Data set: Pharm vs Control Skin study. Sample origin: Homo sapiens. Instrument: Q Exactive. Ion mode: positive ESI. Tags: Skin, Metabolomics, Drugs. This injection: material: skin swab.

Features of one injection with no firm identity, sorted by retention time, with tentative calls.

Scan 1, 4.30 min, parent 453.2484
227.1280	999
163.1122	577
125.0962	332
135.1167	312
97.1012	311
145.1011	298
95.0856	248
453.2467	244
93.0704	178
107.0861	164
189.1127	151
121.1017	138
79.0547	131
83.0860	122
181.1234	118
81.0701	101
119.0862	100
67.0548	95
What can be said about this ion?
Best ion formula, uncertain: C24H37O8+. This ion alone may not settle the call. (p = 0.80).
Fragment ions: 453.2467 C24H37O8+ precursor | 227.1280 C12H19O4+ | 189.1127 C9H17O4+ | 181.1234 C11H17O2+ | 163.1122 C11H15O+ | 145.1011 C11H13+ | 135.1167 C10H15+ | 125.0962 C8H13O+ | 121.1017 C9H13+ | 119.0862 C9H11+ | 107.0861 C8H11+ | 97.1012 C7H13+ | 95.0856 C7H11+ | 93.0704 C7H9+ | 83.0860 C6H11+ | 81.0701 C6H9+ | 79.0547 C6H7+ | 67.0548 C5H7+

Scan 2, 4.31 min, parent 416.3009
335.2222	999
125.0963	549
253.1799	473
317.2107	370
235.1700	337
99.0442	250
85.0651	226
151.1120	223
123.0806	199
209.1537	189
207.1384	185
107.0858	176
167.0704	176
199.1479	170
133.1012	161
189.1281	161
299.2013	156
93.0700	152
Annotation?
Best ion formula, uncertain: C22H42NO6+. This spectrum alone may not be enough to confirm it. (p = 0.64).
Fragment ions: 335.2222 C20H31O4+ | 317.2107 C20H29O3+ | 299.2013 C20H27O2+ | 253.1799 C15H25O3+ | 209.1537 C13H21O2+ | 207.1384 C13H19O2+ | 199.1479 C15H19+ | 189.1281 C13H17O+ | 167.0704 C9H11O3+ | 151.1120 C10H15O+ | 133.1012 C10H13+ | 125.0963 C8H13O+ | 107.0858 C8H11+ | 99.0442 C5H7O2+ | 93.0700 C7H9+ | 85.0651 C5H9O+

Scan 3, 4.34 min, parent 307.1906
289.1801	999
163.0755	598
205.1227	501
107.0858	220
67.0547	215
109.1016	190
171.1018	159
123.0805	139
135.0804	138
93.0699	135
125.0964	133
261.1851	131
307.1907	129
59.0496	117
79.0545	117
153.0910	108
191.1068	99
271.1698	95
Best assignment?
Tentatively the lipid FA 18:5;O2 (C18H26O4, [M+H]+). (p = 0.66).
Fragment ions: 307.1907 C18H27O4+ precursor | 289.1801 C18H25O3+ | 271.1698 C18H23O2+ | 261.1851 C17H25O2+ | 205.1227 C13H17O2+ | 191.1068 C12H15O2+ | 171.1018 C9H15O3+ | 163.0755 C10H11O2+ | 153.0910 C9H13O2+ | 135.0804 C9H11O+ | 125.0964 C8H13O+ | 109.1016 C8H13+ | 107.0858 C8H11+ | 93.0699 C7H9+ | 79.0545 C6H7+ | 67.0547 C5H7+ | 59.0496 C3H7O+

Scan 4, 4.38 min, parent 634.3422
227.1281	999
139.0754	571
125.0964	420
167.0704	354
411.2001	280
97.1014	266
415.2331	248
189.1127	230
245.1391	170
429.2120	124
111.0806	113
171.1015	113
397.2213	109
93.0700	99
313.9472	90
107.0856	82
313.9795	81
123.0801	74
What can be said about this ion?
Best ion formula, uncertain: C30H52NO13+. (p = 0.69).
Fragment ions: 429.2120 C21H33O9+ | 415.2331 C21H35O8+ | 245.1391 C12H21O5+ | 227.1281 C12H19O4+ | 189.1127 C9H17O4+ | 171.1015 C9H15O3+ | 167.0704 C9H11O3+ | 139.0754 C8H11O2+ | 125.0964 C8H13O+ | 111.0806 C7H11O+ | 107.0856 C8H11+ | 97.1014 C7H13+ | 93.0700 C7H9+

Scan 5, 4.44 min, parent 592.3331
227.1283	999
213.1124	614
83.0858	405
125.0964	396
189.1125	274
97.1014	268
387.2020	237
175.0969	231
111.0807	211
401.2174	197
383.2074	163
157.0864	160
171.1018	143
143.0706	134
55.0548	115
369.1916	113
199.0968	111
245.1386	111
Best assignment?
Best ion formula, uncertain: C28H50NO12+.
Fragment ions: 401.2174 C20H33O8+ | 387.2020 C19H31O8+ | 383.2074 C20H31O7+ | 369.1916 C19H29O7+ | 245.1386 C12H21O5+ | 227.1283 C12H19O4+ | 213.1124 C11H17O4+ | 199.0968 C10H15O4+ | 189.1125 C9H17O4+ | 175.0969 C8H15O4+ | 171.1018 C9H15O3+ | 157.0864 C8H13O3+ | 143.0706 C7H11O3+ | 125.0964 C8H13O+ | 111.0807 C7H11O+ | 97.1014 C7H13+ | 83.0858 C6H11+ | 55.0548 C4H7+

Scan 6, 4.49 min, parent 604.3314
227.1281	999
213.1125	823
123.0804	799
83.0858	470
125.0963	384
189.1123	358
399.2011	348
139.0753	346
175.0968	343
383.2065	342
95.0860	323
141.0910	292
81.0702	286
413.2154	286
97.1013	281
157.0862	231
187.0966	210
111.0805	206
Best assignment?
Small ions: 157.0862 C8H13O3+, 141.0910 C8H13O2+, 125.0963 C8H13O+, 111.0805 C7H11O+, 97.1013 C7H13+, 95.0860 C7H11+, 83.0858 C6H11+, 81.0702 C6H9+. Formula: undetermined. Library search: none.

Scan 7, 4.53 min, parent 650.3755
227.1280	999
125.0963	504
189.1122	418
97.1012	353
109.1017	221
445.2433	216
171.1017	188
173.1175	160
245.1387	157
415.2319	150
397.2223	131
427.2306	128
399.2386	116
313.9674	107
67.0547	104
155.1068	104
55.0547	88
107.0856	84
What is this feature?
Best ion formula, uncertain: C31H56NO13+.
Fragment ions: 445.2433 C22H37O9+ | 399.2386 C21H35O7+ | 397.2223 C21H33O7+ | 245.1387 C12H21O5+ | 227.1280 C12H19O4+ | 189.1122 C9H17O4+ | 173.1175 C9H17O3+ | 171.1017 C9H15O3+ | 155.1068 C9H15O2+ | 125.0963 C8H13O+ | 109.1017 C8H13+ | 107.0856 C8H11+ | 97.1012 C7H13+ | 67.0547 C5H7+ | 55.0547 C4H7+

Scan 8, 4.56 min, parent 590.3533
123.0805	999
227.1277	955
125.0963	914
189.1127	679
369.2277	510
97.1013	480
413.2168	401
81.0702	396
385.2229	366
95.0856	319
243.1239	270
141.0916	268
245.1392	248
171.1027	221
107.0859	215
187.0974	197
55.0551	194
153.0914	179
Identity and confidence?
Best ion formula, uncertain: C29H52NO11+. (p = 0.67).
Fragment ions: 413.2168 C21H33O8+ | 385.2229 C20H33O7+ | 369.2277 C20H33O6+ | 245.1392 C12H21O5+ | 243.1239 C12H19O5+ | 227.1277 C12H19O4+ | 189.1127 C9H17O4+ | 187.0974 C9H15O4+ | 171.1027 C9H15O3+ | 153.0914 C9H13O2+ | 141.0916 C8H13O2+ | 125.0963 C8H13O+ | 107.0859 C8H11+ | 97.1013 C7H13+ | 95.0856 C7H11+ | 81.0702 C6H9+ | 55.0551 C4H7+

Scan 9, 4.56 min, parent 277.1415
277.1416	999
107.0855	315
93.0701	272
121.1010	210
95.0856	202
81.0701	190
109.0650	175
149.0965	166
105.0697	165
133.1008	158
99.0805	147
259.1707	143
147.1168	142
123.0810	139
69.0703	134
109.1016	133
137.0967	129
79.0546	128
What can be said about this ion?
C14H22NaO4+; most likely C14H22O4 as [M+Na]+. No structure assigned. (p = 0.77).
Fragment ions: 277.1416 C14H22NaO4+ precursor | 149.0965 C10H13O+ | 147.1168 C11H15+ | 137.0967 C9H13O+ | 133.1008 C10H13+ | 121.1010 C9H13+ | 109.1016 C8H13+ | 109.0650 C7H9O+ | 107.0855 C8H11+ | 105.0697 C8H9+ | 99.0805 C6H11O+ | 95.0856 C7H11+ | 93.0701 C7H9+ | 81.0701 C6H9+ | 79.0546 C6H7+ | 69.0703 C5H9+

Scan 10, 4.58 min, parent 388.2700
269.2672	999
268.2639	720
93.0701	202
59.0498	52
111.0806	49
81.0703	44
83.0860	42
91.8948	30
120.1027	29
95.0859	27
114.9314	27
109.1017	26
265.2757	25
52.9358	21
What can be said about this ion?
Best ion formula, uncertain: C20H38NO6+. A better scan would help confirm this.

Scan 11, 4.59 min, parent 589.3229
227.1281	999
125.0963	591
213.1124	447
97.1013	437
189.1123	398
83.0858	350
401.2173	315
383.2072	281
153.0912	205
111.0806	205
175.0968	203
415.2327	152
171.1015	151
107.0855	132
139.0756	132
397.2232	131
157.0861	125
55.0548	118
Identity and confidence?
Best ion formula, uncertain: C29H49O12+.
Fragment ions: 415.2327 C21H35O8+ | 401.2173 C20H33O8+ | 397.2232 C21H33O7+ | 383.2072 C20H31O7+ | 227.1281 C12H19O4+ | 213.1124 C11H17O4+ | 189.1123 C9H17O4+ | 175.0968 C8H15O4+ | 171.1015 C9H15O3+ | 157.0861 C8H13O3+ | 153.0912 C9H13O2+ | 139.0756 C8H11O2+ | 125.0963 C8H13O+ | 111.0806 C7H11O+ | 107.0855 C8H11+ | 97.1013 C7H13+ | 83.0858 C6H11+ | 55.0548 C4H7+

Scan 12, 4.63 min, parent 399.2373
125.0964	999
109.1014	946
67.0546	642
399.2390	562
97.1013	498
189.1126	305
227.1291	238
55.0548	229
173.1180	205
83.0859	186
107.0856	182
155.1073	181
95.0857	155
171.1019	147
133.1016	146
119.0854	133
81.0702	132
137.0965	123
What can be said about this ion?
C21H35O7+; most likely C21H34O7 as [M+H]+. No structure assigned. (p = 0.71).
Fragment ions: 399.2390 C21H35O7+ precursor | 227.1291 C12H19O4+ | 189.1126 C9H17O4+ | 173.1180 C9H17O3+ | 171.1019 C9H15O3+ | 155.1073 C9H15O2+ | 137.0965 C9H13O+ | 133.1016 C10H13+ | 125.0964 C8H13O+ | 119.0854 C9H11+ | 109.1014 C8H13+ | 107.0856 C8H11+ | 97.1013 C7H13+ | 95.0857 C7H11+ | 83.0859 C6H11+ | 81.0702 C6H9+ | 67.0546 C5H7+ | 55.0548 C4H7+

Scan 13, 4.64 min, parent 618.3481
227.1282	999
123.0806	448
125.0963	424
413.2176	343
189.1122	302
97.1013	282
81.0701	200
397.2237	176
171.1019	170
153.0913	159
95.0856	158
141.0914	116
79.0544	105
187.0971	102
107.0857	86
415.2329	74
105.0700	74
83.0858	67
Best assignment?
Best ion formula, uncertain: C30H52NO12+. This ion alone may not settle the call. (p = 0.52).
Fragment ions: 415.2329 C21H35O8+ | 413.2176 C21H33O8+ | 397.2237 C21H33O7+ | 227.1282 C12H19O4+ | 189.1122 C9H17O4+ | 187.0971 C9H15O4+ | 171.1019 C9H15O3+ | 153.0913 C9H13O2+ | 141.0914 C8H13O2+ | 125.0963 C8H13O+ | 107.0857 C8H11+ | 105.0700 C8H9+ | 97.1013 C7H13+ | 95.0856 C7H11+ | 83.0858 C6H11+ | 81.0701 C6H9+ | 79.0544 C6H7+

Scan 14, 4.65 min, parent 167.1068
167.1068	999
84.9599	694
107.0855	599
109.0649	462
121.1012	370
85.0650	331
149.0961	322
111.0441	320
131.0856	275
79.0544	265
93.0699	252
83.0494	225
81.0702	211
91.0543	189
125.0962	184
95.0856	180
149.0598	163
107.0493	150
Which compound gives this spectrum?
Composition C10H15O2+; not identified further. (p = 1.00).
Fragment ions: 167.1068 C10H15O2+ precursor | 149.0961 C10H13O+ | 131.0856 C10H11+ | 125.0962 C8H13O+ | 121.1012 C9H13+ | 111.0441 C6H7O2+ | 109.0649 C7H9O+ | 107.0855 C8H11+ | 107.0493 C7H7O+ | 95.0856 C7H11+ | 93.0699 C7H9+ | 91.0543 C7H7+ | 85.0650 C5H9O+ | 83.0494 C5H7O+ | 81.0702 C6H9+ | 79.0544 C6H7+

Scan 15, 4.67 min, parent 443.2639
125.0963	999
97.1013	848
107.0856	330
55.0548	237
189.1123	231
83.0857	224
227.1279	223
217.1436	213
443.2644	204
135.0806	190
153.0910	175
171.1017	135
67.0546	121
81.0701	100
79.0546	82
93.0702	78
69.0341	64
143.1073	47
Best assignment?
Best ion formula, uncertain: C23H39O8+. (p = 0.78).
Fragment ions: 443.2644 C23H39O8+ precursor | 227.1279 C12H19O4+ | 217.1436 C11H21O4+ | 189.1123 C9H17O4+ | 171.1017 C9H15O3+ | 153.0910 C9H13O2+ | 143.1073 C8H15O2+ | 135.0806 C9H11O+ | 125.0963 C8H13O+ | 107.0856 C8H11+ | 97.1013 C7H13+ | 93.0702 C7H9+ | 83.0857 C6H11+ | 81.0701 C6H9+ | 79.0546 C6H7+ | 69.0341 C4H5O+ | 67.0546 C5H7+ | 55.0548 C4H7+

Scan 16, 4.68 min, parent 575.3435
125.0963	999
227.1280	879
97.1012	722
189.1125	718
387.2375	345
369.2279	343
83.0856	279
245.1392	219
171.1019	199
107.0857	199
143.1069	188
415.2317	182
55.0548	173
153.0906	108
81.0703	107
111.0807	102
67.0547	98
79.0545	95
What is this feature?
Best ion formula, uncertain: C29H51O11+.
Fragment ions: 387.2375 C20H35O7+ | 369.2279 C20H33O6+ | 245.1392 C12H21O5+ | 227.1280 C12H19O4+ | 189.1125 C9H17O4+ | 171.1019 C9H15O3+ | 153.0906 C9H13O2+ | 143.1069 C8H15O2+ | 125.0963 C8H13O+ | 111.0807 C7H11O+ | 107.0857 C8H11+ | 97.1012 C7H13+ | 83.0856 C6H11+ | 81.0703 C6H9+ | 79.0545 C6H7+ | 67.0547 C5H7+ | 55.0548 C4H7+

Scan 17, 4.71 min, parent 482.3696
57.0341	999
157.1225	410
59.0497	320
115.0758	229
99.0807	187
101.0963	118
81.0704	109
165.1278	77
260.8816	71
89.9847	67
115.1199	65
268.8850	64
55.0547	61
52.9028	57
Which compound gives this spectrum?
C24H52NO8+; most likely C24H48O8 as [M+NH4]+. No structure assigned. (p = 0.86).
Ranked candidates for C24H48O8 [M+NH4]+: C=CCOCC(C)OCC(C)OCC(C)OCC(C)OCC(C)OCC(C)OCC(C)O (in silico), p=0.22 | something else, p=0.78
Fragment ions: 165.1278 C11H17O+ | 157.1225 C9H17O2+ | 115.0758 C6H11O2+ | 101.0963 C6H13O+ | 99.0807 C6H11O+ | 81.0704 C6H9+ | 59.0497 C3H7O+ | 57.0341 C3H5O+ | 55.0547 C4H7+

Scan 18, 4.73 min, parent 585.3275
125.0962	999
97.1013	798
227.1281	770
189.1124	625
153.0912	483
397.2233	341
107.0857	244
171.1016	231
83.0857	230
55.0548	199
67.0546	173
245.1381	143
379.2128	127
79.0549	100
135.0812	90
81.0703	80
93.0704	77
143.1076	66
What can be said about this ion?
Best ion formula, uncertain: C30H49O11+.
Fragment ions: 397.2233 C21H33O7+ | 379.2128 C21H31O6+ | 245.1381 C12H21O5+ | 227.1281 C12H19O4+ | 189.1124 C9H17O4+ | 171.1016 C9H15O3+ | 153.0912 C9H13O2+ | 143.1076 C8H15O2+ | 135.0812 C9H11O+ | 125.0962 C8H13O+ | 107.0857 C8H11+ | 97.1013 C7H13+ | 93.0704 C7H9+ | 83.0857 C6H11+ | 81.0703 C6H9+ | 79.0549 C6H7+ | 67.0546 C5H7+ | 55.0548 C4H7+

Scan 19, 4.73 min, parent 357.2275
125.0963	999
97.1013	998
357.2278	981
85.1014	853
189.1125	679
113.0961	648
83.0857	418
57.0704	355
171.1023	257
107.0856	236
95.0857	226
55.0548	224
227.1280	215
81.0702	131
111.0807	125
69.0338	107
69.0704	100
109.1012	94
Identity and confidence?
Best ion formula, uncertain: C19H33O6+. This spectrum alone may not be enough to confirm it. (p = 0.65).
Fragment ions: 357.2278 C19H33O6+ precursor | 227.1280 C12H19O4+ | 189.1125 C9H17O4+ | 171.1023 C9H15O3+ | 125.0963 C8H13O+ | 113.0961 C7H13O+ | 111.0807 C7H11O+ | 109.1012 C8H13+ | 107.0856 C8H11+ | 97.1013 C7H13+ | 95.0857 C7H11+ | 85.1014 C6H13+ | 83.0857 C6H11+ | 81.0702 C6H9+ | 69.0704 C5H9+ | 69.0338 C4H5O+ | 57.0704 C4H9+ | 55.0548 C4H7+

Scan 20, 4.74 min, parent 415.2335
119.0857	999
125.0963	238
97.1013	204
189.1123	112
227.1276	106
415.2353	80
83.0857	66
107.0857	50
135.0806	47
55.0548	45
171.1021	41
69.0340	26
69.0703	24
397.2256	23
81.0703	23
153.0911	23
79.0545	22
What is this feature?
Composition C21H35O8+; not identified further. A better scan would help confirm this. (p = 0.92).
Fragment ions: 415.2353 C21H35O8+ precursor | 227.1276 C12H19O4+ | 189.1123 C9H17O4+ | 171.1021 C9H15O3+ | 135.0806 C9H11O+ | 125.0963 C8H13O+ | 119.0857 C9H11+ | 107.0857 C8H11+ | 97.1013 C7H13+ | 83.0857 C6H11+ | 55.0548 C4H7+

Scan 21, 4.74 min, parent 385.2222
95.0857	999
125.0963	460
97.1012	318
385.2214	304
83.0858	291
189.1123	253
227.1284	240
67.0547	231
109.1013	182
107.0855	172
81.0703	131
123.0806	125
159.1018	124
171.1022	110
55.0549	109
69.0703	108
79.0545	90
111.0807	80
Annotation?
Formula candidates: C20H33O7+ (score 0.84, explains 96%). Assuming C20H33O7+: main product ions: 227.1284 C12H19O4+, 189.1123 C9H17O4+, 171.1022 C9H15O3+, 159.1018 C8H15O3+, 125.0963 C8H13O+, 111.0807 C7H11O+, 109.1013 C8H13+, 107.0855 C8H11+, 97.1012 C7H13+, 95.0857 C7H11+, 83.0858 C6H11+, 81.0703 C6H9+, 79.0545 C6H7+, 69.0703 C5H9+, 67.0547 C5H7+, 55.0549 C4H7+. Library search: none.

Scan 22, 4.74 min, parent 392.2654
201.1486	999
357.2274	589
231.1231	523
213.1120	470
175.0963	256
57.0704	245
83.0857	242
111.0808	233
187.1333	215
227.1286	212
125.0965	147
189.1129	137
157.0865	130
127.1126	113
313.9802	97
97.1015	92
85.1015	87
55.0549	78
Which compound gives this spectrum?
Best ion formula, uncertain: C19H38NO7+.
Fragment ions: 357.2274 C19H33O6+ | 231.1231 C11H19O5+ | 213.1120 C11H17O4+ | 201.1486 C11H21O3+ | 189.1129 C9H17O4+ | 187.1333 C10H19O3+ | 175.0963 C8H15O4+ | 157.0865 C8H13O3+ | 127.1126 C8H15O+ | 125.0965 C8H13O+ | 111.0808 C7H11O+ | 97.1015 C7H13+ | 85.1015 C6H13+ | 83.0857 C6H11+ | 57.0704 C4H9+ | 55.0549 C4H7+

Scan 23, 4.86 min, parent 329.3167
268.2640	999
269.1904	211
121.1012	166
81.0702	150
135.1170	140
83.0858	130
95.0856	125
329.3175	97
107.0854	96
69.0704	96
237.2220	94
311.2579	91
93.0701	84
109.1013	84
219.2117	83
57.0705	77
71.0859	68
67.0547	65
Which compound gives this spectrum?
Best ion formula, uncertain: C19H41N2O2+. A better scan would help confirm this. (p = 0.73).
Ranked candidates for C19H40N2O2 [M+H]+: N,N-dimethyl-3-(tetradecanoylamino)propan-1-amine oxide, CCCCCCCCCCCCCC(=O)NCCC[N+](C)(C)[O-], p=0.18 | something else, p=0.82
Fragment ions: 329.3175 C19H41N2O2+ precursor | 268.2640 C17H34NO+ | 237.2220 C16H29O+ | 219.2117 C16H27+ | 135.1170 C10H15+ | 121.1012 C9H13+ | 109.1013 C8H13+ | 107.0854 C8H11+ | 95.0856 C7H11+ | 93.0701 C7H9+ | 83.0858 C6H11+ | 81.0702 C6H9+ | 71.0859 C5H11+ | 69.0704 C5H9+ | 67.0547 C5H7+ | 57.0705 C4H9+

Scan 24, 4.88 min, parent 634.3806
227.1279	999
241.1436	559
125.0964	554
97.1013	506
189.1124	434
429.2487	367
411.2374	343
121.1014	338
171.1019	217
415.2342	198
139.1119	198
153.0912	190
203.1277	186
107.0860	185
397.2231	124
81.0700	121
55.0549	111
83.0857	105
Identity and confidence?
Best ion formula, uncertain: C31H56NO12+.
Fragment ions: 429.2487 C22H37O8+ | 415.2342 C21H35O8+ | 411.2374 C22H35O7+ | 397.2231 C21H33O7+ | 241.1436 C13H21O4+ | 227.1279 C12H19O4+ | 203.1277 C10H19O4+ | 189.1124 C9H17O4+ | 171.1019 C9H15O3+ | 153.0912 C9H13O2+ | 139.1119 C9H15O+ | 125.0964 C8H13O+ | 121.1014 C9H13+ | 107.0860 C8H11+ | 97.1013 C7H13+ | 83.0857 C6H11+ | 81.0700 C6H9+ | 55.0549 C4H7+

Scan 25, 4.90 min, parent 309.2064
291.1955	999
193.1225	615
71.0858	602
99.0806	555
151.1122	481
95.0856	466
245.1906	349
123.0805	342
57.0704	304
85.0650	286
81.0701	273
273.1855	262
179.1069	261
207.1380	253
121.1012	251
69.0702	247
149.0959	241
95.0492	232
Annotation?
Tentatively the lipid FA 18:4;O2 (C18H28O4, [M+H]+). (p = 0.67).
Fragment ions: 291.1955 C18H27O3+ | 273.1855 C18H25O2+ | 245.1906 C17H25O+ | 207.1380 C13H19O2+ | 193.1225 C12H17O2+ | 179.1069 C11H15O2+ | 151.1122 C10H15O+ | 149.0959 C10H13O+ | 121.1012 C9H13+ | 99.0806 C6H11O+ | 95.0856 C7H11+ | 95.0492 C6H7O+ | 85.0650 C5H9O+ | 81.0701 C6H9+ | 71.0858 C5H11+ | 69.0702 C5H9+ | 57.0704 C4H9+
